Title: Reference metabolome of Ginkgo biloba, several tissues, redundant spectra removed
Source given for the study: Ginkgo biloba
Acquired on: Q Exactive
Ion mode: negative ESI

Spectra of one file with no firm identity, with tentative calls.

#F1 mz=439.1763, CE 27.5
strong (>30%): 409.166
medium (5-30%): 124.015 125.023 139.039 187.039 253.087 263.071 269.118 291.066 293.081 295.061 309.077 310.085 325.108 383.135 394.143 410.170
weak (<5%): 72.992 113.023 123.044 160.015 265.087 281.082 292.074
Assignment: Ion formula probably C25H27O7-. Confidence 0.82.
Annotated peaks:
- m/z 409.166 C24H25O6-
- m/z 394.143 C23H22O6-•
- m/z 325.108 C19H17O5-
- m/z 310.085 C18H14O5-•
- m/z 309.077 C18H13O5-
- m/z 295.061 C17H11O5-
- m/z 291.066 C18H11O4-
- m/z 281.082 C17H13O4-
- m/z 269.118 C17H17O3-
- m/z 263.071 C17H11O3-
- m/z 253.087 C16H13O3-

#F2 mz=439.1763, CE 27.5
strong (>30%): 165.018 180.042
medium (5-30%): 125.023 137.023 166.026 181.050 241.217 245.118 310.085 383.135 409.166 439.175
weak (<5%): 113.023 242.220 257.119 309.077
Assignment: Neutral losses: CH2O to 409.166. By mass alone: 166.026 C6H4N3O3-.

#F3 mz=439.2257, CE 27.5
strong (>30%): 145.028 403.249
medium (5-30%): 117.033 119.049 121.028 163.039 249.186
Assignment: Ion C24H36ClO5-, likely [M+Cl]- of C24H36O5; structure open. Confidence 0.78.
Annotated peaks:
- m/z 403.249 C24H35O5-
- m/z 249.186 C16H25O2-

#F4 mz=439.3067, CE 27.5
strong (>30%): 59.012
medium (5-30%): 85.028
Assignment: Ion C25H43O6-, likely [M-H]- of C25H44O6; structure open.

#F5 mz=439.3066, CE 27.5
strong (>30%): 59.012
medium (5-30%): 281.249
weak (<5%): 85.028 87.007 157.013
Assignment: Ion C25H43O6-, likely [M-H]- of C25H44O6; structure open.

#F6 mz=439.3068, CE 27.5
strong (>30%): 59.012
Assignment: Ion C25H43O6-, likely [M-H]- of C25H44O6; structure open.

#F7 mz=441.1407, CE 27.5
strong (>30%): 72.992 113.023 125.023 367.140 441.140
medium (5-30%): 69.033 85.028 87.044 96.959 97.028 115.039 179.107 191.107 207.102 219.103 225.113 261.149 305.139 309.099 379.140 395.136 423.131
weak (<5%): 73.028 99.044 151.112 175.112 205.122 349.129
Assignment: Ion formula probably C20H25O11-.

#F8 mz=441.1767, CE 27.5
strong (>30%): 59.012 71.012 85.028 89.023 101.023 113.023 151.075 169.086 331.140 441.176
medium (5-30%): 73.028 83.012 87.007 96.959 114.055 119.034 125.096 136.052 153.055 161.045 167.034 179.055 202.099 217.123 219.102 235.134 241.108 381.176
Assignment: Ion C21H29O10-, likely [M-H]- of C21H30O10; structure open.

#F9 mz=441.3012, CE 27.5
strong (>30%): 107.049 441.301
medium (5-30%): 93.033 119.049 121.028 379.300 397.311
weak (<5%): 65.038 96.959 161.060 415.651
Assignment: Ion formula probably C28H41O4-.

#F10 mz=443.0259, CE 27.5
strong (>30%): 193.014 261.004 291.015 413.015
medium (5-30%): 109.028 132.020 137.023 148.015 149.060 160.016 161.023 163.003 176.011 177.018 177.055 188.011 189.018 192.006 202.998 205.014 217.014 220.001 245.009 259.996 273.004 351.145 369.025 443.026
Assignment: Neutral losses: CH2O to 413.015, C2H2O3 to 369.025.

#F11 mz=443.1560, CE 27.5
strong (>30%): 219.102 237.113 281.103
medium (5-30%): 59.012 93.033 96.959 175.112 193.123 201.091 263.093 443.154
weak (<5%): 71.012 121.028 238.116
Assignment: Ion C20H27O11-, likely [M-H]- of C20H28O11; structure open. Confidence 0.87.
Annotated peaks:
- m/z 443.154 C20H27O11- (precursor)
- m/z 281.103 C14H17O6-
- m/z 263.093 C14H15O5-
- m/z 237.113 C13H17O4-
- m/z 219.102 C13H15O3-
- m/z 201.091 C13H13O2-
- m/z 193.123 C12H17O2-

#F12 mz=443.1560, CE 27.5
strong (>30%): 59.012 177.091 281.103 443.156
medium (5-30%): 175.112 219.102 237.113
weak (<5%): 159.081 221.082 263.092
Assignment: Ion C20H27O11-, likely [M-H]- of C20H28O11; structure open.

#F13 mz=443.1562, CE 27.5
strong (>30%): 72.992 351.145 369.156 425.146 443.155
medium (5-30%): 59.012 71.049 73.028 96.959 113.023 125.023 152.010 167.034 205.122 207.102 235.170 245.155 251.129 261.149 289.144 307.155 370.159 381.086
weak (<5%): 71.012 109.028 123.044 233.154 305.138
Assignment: Ion C20H27O11-, likely [M-H]- of C20H28O11; structure open. Confidence 0.98.
Annotated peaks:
- m/z 443.155 C20H27O11- (precursor)
- m/z 425.146 C20H25O10-
- m/z 369.156 C18H25O8-
- m/z 351.145 C18H23O7-
- m/z 307.155 C17H23O5-
- m/z 289.144 C17H21O4-
- m/z 261.149 C16H21O3-
- m/z 251.129 C14H19O4-
- m/z 245.155 C16H21O2-
- m/z 235.170 C15H23O2-

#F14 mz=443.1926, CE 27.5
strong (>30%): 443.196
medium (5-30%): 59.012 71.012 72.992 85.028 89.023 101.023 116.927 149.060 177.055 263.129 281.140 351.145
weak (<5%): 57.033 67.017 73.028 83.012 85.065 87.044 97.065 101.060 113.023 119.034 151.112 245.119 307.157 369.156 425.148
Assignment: Neutral losses: C6H10O5 to 281.140, C6H12O6 to 263.129.

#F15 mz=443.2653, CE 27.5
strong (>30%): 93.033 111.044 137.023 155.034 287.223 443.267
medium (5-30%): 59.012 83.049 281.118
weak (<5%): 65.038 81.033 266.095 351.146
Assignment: Ion formula probably C23H39O8-. This spectrum alone may not be enough to confirm it.
